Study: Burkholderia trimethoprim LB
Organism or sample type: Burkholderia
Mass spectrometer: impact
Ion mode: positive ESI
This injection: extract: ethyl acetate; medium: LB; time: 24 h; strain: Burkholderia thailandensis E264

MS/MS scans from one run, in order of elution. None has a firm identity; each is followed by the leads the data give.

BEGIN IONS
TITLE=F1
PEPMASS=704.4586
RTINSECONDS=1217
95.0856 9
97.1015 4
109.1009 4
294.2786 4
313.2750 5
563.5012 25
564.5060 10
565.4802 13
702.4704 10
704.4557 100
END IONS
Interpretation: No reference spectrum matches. No confident formula. Small ions: 109.1009 C8H13+, 97.1015 C7H13+, 95.0856 C7H11+.

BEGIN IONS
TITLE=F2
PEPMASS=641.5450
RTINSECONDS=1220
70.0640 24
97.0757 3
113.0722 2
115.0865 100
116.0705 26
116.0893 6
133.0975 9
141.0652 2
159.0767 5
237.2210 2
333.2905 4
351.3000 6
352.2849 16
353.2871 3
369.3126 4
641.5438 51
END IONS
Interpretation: Ion C37H73N2O6+, likely [M+H]+ of C37H72N2O6; structure open. Class: Carboxylic acids and derivatives.
Peaks:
- m/z 641.5438 C37H73N2O6+ precursor
- m/z 352.2849 C21H38NO3+
- m/z 351.3000 C21H39N2O2+
- m/z 159.0767 C6H11N2O3+
- m/z 133.0975 C5H13N2O2+
- m/z 116.0705 C5H10NO2+
- m/z 115.0865 C5H11N2O+

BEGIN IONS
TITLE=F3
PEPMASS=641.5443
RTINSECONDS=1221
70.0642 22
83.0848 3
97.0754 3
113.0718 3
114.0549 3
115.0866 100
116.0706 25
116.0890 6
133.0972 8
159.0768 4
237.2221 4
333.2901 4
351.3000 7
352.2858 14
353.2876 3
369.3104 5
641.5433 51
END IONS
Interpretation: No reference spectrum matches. No confident formula. Small ions: 133.0972 C5H13N2O2+, 116.0706 C5H10NO2+, 115.0866 C5H11N2O+.
